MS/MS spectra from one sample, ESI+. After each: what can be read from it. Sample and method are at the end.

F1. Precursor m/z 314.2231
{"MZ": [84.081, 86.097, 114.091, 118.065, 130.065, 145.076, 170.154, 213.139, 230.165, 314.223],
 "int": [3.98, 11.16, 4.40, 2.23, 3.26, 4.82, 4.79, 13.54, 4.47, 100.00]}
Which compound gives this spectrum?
Candidate ion formulas, none certain: C19H28N3O+ 0.89. The first would be C19H27N3O as [M+H]+. Assuming C19H28N3O+: fragment formulas: 230.165 C14H20N3+, 213.139 C14H17N2+, 170.154 C10H20NO+, 145.076 C9H9N2+, 130.065 C9H8N+, 118.065 C8H8N+, 114.091 C6H12NO+, 86.097 C5H12N+, 84.081 C5H10N+. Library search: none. Eluted at 3.5 min.

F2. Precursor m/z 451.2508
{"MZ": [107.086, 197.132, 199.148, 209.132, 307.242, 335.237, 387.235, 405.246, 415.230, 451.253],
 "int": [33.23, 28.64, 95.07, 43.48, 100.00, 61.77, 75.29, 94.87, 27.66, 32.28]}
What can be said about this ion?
Losses from the precursor: 2 H2O to 415.230, CH2O2 to 405.246, CH2O2 + H2O to 387.235. Candidate ion formulas, none certain: C25H39O5S+ 0.69. The first would be C25H38O5S as [M+H]+. Assuming C25H39O5S+: peaks explained: 415.230 C25H35O3S+, 405.246 C24H37O3S+, 387.235 C24H35O2S+, 335.237 C24H31O+, 307.242 C23H31+, 209.132 C16H17+, 199.148 C15H19+, 197.132 C15H17+, 107.086 C8H11+. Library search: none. Eluted at 4.4 min.

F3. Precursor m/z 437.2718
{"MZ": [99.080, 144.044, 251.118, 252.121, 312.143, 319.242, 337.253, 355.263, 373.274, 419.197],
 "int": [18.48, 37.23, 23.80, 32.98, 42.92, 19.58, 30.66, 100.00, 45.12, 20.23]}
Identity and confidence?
By mass alone: 99.080 C6H11O+. No formula scored well. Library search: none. Eluted at 4.4 min.

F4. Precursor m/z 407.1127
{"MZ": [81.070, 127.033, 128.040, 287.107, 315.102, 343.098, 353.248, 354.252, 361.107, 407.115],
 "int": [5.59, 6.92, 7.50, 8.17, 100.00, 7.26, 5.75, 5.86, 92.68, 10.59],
 "annotation": ["C6H9+", "", "", "C20H15O2+", "C21H15O3+", "C22H15O4+", "", "", "C22H17O5+", "precursor"]}
What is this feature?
Best ion formula, uncertain: C23H19O7+. Estimated probability 0.73. Eluted at 3.7 min.

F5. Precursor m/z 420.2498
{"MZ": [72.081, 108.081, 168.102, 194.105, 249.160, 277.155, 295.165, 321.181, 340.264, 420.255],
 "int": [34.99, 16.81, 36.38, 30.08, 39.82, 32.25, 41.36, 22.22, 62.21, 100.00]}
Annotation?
By mass alone: 168.102 C9H14NO2+, 108.081 C7H10N+, 72.081 C4H10N+. No formula scored well. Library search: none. Eluted at 3.5 min.

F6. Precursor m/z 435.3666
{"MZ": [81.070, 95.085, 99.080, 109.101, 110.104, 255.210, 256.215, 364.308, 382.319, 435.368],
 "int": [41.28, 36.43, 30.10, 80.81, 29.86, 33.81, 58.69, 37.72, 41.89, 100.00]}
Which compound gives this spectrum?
Ion C27H48NO3+, likely [M+NH4]+ of C27H44O3; structure open. The selected precursor is its M+1 isotope peak. Estimated probability 0.87. Eluted at 4.1 min.

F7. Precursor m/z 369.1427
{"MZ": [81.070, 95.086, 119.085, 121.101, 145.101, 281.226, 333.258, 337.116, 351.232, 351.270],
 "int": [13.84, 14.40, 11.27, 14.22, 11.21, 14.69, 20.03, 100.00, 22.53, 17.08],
 "annotation": ["C6H9+", "C7H11+", "C9H11+", "", "C11H13+", "", "", "C18H26BrO+", "", ""]}
Identity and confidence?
Best ion formula, uncertain: C19H30BrO2+. Estimated probability 0.55. Eluted at 4.1 min.
Candidates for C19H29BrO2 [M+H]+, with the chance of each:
  methyl (5E,17E)-18-bromooctadeca-5,17-dien-15-ynoate, COC(=O)CCCC=CCCCCCCCCC#CC=CBr 21%
  16alpha-Bromoepiandrosterone, CC12CCC3C(CCC4CC(O)CCC43C)C1CC(Br)C2=O 12%
  methyl 18-bromooctadeca-9,17-dien-7-ynoate, COC(=O)CCCCCC#CC=CCCCCCCC=CBr 4%
  methyl 18-bromooctadeca-5,17-dien-7-ynoate, COC(=O)CCCC=CC#CCCCCCCCCC=CBr 3%
  something else 60%

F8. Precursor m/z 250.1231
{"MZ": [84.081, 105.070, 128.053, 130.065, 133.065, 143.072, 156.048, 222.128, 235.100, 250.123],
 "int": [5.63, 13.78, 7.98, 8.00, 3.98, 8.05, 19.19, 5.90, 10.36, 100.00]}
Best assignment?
Losses from the precursor: CO to 222.128. By mass alone: 130.065 C9H8N+, 105.070 C8H9+, 84.081 C5H10N+. Possible markers: 130.065 (indole methylene), 84.081 (lysine or pipecolate immonium). No formula scored well. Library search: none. Eluted at 3.9 min.

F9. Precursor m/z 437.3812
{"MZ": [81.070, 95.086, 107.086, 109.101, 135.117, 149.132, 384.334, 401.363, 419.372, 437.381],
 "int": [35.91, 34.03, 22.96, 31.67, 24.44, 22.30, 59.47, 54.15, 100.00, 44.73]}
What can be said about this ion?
The ion is C27H50NO3+. Likely class: Steroids and steroid derivatives. The selected precursor is its M+1 isotope peak. Estimated probability 0.96. Eluted at 4.7 min.

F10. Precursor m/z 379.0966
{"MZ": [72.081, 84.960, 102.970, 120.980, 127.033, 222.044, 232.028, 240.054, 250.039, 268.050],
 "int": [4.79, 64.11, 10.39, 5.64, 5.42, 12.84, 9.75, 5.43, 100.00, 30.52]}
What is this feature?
Candidate ion formulas, none certain: C15H21ClN4NaO2S+ 0.08. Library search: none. Eluted at 3.2 min.

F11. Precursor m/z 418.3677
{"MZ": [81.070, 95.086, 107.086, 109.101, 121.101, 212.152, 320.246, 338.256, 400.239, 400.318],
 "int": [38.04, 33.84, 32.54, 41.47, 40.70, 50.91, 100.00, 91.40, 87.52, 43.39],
 "annotation": ["C6H9+", "C7H11+", "C8H11+", "C8H13+", "", "", "", "", "", ""]}
Identity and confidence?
Best ion formula, uncertain: C27H48NO2+. Estimated probability 0.84. Eluted at 4.7 min.
Candidates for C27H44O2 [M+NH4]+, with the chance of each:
  alfacalcidol, C=C1C(=CC=C2CCCC3(C)C2CCC3C(C)CCCC(C)C)CC(O)CC1O 25%
  Calcidiol, C=C1CCC(O)CC1=CC=C1CCCC2(C)C1CCC2C(C)CCCC(C)(C)O 12%
  something else 63%

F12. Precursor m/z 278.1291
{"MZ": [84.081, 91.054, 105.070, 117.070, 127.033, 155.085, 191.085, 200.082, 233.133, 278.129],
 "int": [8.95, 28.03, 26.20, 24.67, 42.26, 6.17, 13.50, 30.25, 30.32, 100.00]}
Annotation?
Losses from the precursor: C6H6 to 200.082. By mass alone: 155.085 C12H11+, 117.070 C9H9+, 105.070 C8H9+, 91.054 C7H7+, 84.081 C5H10N+. Possible markers: 91.054 (benzyl or tropylium), 84.081 (lysine or pipecolate immonium). No formula scored well. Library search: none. Eluted at 4.4 min.

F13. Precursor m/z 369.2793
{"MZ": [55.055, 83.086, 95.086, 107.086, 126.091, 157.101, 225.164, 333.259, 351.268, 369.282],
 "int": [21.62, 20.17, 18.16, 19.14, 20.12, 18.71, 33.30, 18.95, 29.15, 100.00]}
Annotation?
Losses from the precursor: H2O to 351.268, 2 H2O to 333.259. By mass alone: 157.101 C12H13+, 126.091 C7H12NO+, 107.086 C8H11+, 95.086 C7H11+, 83.086 C6H11+, 55.055 C4H7+. No formula scored well. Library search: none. Eluted at 4.4 min.

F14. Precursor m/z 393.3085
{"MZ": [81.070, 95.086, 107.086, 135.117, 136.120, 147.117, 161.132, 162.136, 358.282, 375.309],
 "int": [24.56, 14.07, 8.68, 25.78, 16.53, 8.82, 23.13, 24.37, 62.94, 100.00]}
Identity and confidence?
By mass alone: 161.132 C12H17+, 107.086 C8H11+, 95.086 C7H11+, 81.070 C6H9+. No formula scored well. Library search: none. Eluted at 4.3 min.

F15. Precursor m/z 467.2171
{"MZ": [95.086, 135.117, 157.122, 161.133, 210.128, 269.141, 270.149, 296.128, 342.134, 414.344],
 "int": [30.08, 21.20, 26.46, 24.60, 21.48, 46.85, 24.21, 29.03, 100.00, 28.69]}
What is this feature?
By mass alone: 161.133 C12H17+, 157.122 C9H17O2+, 95.086 C7H11+. Candidate ion formulas, none certain: C26H31N2O6+ 0.11. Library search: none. Eluted at 4.1 min.

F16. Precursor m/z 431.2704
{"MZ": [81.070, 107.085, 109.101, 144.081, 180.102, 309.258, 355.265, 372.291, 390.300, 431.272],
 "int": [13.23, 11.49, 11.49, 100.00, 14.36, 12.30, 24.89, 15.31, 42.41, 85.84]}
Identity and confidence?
By mass alone: 144.081 C10H10N+, 109.101 C8H13+, 107.085 C8H11+, 81.070 C6H9+. No formula scored well. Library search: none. Eluted at 4.3 min.

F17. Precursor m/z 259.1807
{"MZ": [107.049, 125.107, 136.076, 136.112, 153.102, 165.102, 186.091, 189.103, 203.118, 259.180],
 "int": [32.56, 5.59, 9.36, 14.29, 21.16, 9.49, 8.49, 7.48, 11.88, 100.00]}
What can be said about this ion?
Losses from the precursor: C4H8 to 203.118. Candidate ion formulas, none certain: C16H23N2O+ 0.73. The first would be C16H22N2O as [M+H]+. Assuming C16H23N2O+: main product ions: 203.118 C12H15N2O+, 189.103 C11H13N2O+, 186.091 C12H12NO+, 165.102 C9H13N2O+, 153.102 C8H13N2O+, 136.112 C9H14N+, 136.076 C8H10NO+, 125.107 C7H13N2+, 107.049 C7H7O+. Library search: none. Eluted at 4.2 min.

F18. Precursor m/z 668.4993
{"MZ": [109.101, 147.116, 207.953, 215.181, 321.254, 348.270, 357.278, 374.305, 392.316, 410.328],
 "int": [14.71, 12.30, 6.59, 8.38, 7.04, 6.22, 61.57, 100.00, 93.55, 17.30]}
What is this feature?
By mass alone: 109.101 C8H13+. Candidate ion formulas, none certain: C40H66N3O5+ 0.22. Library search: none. Eluted at 4.6 min.

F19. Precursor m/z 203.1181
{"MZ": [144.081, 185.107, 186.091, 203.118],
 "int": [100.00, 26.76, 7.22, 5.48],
 "annotation": ["C10H10N+", "C12H13N2+", "C12H12NO+", "precursor"]}
What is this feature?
Tentatively N-Acetyltryptamine, CC(=O)NCCc1c[nH]c2ccccc12 (C12H14N2O, [M+H]+). Likely class: Indoles and derivatives. Estimated probability 0.58. Eluted at 3.3 min.
Candidates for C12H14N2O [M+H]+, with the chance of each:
  N-Acetyltryptamine, CC(=O)NCCc1c[nH]c2ccccc12 58%
  something else 42%

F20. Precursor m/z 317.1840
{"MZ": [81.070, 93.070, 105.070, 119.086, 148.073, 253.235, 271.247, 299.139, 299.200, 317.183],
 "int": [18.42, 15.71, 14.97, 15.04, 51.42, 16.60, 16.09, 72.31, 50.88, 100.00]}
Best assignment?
By mass alone: 119.086 C9H11+, 105.070 C8H9+, 93.070 C7H9+, 81.070 C6H9+. No formula scored well. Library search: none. Eluted at 4.2 min.

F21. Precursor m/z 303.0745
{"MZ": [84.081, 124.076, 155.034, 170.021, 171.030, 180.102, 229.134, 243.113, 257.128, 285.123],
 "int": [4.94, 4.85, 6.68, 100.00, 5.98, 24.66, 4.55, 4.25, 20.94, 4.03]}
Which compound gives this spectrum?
By mass alone: 155.034 C7H7O4+. Candidate ion formulas, none certain: C12H16ClN2O5+ 0.13. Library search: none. Eluted at 3.4 min.

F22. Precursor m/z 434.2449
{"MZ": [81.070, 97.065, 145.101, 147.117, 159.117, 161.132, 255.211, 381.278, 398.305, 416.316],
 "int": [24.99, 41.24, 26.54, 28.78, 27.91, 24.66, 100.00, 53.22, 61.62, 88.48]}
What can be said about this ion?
By mass alone: 161.132 C12H17+, 159.117 C12H15+, 145.101 C11H13+, 97.065 C6H9O+, 81.070 C6H9+. No formula scored well. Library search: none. Eluted at 4.5 min.

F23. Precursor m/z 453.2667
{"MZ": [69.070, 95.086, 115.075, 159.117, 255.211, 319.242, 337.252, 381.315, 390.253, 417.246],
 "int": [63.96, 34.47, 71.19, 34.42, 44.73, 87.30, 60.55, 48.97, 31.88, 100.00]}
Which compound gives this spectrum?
Losses from the precursor: 2 H2O to 417.246. By mass alone: 159.117 C12H15+, 115.075 C6H11O2+, 95.086 C7H11+, 69.070 C5H9+. No formula scored well. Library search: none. Eluted at 4.8 min.

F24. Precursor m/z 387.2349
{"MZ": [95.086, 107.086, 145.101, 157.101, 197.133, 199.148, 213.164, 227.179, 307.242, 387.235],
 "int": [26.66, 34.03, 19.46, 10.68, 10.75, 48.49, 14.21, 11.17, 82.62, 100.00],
 "annotation": ["C7H11+", "C8H11+", "C11H13+", "C12H13+", "C15H17+", "C15H19+", "", "", "", "precursor"]}
Best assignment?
Best ion formula, uncertain: C21H33F2O4+. Another ion of the same compound would help confirm this. Estimated probability 0.52. Eluted at 4.4 min.

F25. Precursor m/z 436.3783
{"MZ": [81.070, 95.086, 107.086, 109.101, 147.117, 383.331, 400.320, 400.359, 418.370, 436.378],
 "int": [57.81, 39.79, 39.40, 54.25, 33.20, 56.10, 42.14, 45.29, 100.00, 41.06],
 "annotation": ["C6H9+", "C7H11+", "C8H11+", "C8H13+", "", "C27H43O+", "", "C27H46NO+", "", "precursor"]}
Which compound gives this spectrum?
The ion is C27H50NO3+. Likely class: Steroids and steroid derivatives. Estimated probability 0.99. Eluted at 4.7 min.

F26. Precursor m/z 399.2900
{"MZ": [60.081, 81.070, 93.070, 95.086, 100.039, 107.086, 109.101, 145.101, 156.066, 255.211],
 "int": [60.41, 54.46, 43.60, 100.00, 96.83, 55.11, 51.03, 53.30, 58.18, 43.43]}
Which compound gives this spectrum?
By mass alone: 156.066 C7H10NO3+, 145.101 C11H13+, 109.101 C8H13+, 107.086 C8H11+, 100.039 C4H6NO2+, 95.086 C7H11+, 93.070 C7H9+, 81.070 C6H9+, 60.081 C3H10N+. No formula scored well. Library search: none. Eluted at 4.5 min.

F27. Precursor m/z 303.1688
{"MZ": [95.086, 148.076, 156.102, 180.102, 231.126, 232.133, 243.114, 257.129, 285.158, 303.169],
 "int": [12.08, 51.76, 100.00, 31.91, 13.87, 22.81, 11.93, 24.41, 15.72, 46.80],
 "annotation": ["C7H11+", "C9H10NO+", "C8H14NO2+", "C10H14NO2+", "C14H17NO2+•", "C14H18NO2+", "C14H15N2O2+", "C15H17N2O2+", "", "precursor"]}
Identity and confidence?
Ion C17H23N2O3+, likely [M+H]+ of C17H22N2O3; structure open. Estimated probability 0.75. Eluted at 3.8 min.

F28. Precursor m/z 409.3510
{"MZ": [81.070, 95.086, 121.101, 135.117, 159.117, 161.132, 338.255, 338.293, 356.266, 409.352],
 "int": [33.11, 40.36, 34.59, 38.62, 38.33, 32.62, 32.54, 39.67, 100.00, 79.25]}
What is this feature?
By mass alone: 161.132 C12H17+, 159.117 C12H15+, 95.086 C7H11+, 81.070 C6H9+. No formula scored well. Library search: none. Eluted at 3.7 min.

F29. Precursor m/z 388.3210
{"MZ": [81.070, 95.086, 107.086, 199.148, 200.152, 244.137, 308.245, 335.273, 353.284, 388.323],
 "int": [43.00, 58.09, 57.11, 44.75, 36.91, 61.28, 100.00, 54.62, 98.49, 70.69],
 "annotation": ["C6H9+", "C7H11+", "C8H11+", "C15H19+", "", "", "", "C25H35+", "C25H37O+", "precursor"]}
Identity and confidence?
Best ion formula, uncertain: C25H42NO2+. Estimated probability 0.86. Eluted at 4.4 min.

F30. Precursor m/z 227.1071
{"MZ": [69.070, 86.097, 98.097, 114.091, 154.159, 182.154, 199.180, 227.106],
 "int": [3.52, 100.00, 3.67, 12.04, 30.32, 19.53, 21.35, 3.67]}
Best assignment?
By mass alone: 86.097 C5H12N+. Possible markers: 86.097 (leucine or isoleucine immonium). No formula scored well. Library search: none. Eluted at 3.5 min.

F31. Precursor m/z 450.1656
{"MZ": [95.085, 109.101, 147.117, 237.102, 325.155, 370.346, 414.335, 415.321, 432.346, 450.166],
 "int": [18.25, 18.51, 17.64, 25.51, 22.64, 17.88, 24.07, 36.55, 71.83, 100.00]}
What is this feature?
By mass alone: 109.101 C8H13+, 95.085 C7H11+. No formula scored well. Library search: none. Eluted at 4.9 min.

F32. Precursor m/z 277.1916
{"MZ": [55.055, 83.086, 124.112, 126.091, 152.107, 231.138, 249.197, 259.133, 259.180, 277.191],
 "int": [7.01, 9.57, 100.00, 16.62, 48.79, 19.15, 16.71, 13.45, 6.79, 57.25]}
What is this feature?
Losses from the precursor: CO to 249.197. Candidate ion formulas, none certain: C16H25N2O2+ 0.88. The first would be C16H24N2O2 as [M+H]+. Assuming C16H25N2O2+: assigned ions: 259.180 C16H23N2O+, 249.197 C15H25N2O+, 231.138 C15H19O2+, 152.107 C9H14NO+, 126.091 C7H12NO+, 124.112 C8H14N+, 83.086 C6H11+, 55.055 C4H7+. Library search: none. Eluted at 4.2 min.

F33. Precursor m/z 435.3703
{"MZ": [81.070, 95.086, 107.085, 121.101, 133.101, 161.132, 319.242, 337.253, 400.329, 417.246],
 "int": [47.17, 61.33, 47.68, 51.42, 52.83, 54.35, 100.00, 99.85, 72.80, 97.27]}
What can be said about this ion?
By mass alone: 161.132 C12H17+, 107.085 C8H11+, 95.086 C7H11+, 81.070 C6H9+. No formula scored well. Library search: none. Eluted at 4.9 min.

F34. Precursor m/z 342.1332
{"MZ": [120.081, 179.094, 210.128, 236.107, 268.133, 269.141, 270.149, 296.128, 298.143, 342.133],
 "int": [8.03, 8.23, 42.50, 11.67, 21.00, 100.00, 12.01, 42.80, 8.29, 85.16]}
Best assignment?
Losses from the precursor: CH2O2 to 296.128, C2H2O3 to 268.133. Candidate ion formulas, none certain: C19H20NO5+ 0.89. The first would be C19H19NO5 as [M+H]+. Assuming C19H20NO5+: peaks explained: 296.128 C18H18NO3+, 270.149 C17H20NO2+, 268.133 C17H18NO2+, 236.107 C16H14NO+, 210.128 C15H16N+, 120.081 C8H10N+. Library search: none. Eluted at 4.1 min.

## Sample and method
Source given for the study: environmental samples
MS platform: Q Exactive
Method: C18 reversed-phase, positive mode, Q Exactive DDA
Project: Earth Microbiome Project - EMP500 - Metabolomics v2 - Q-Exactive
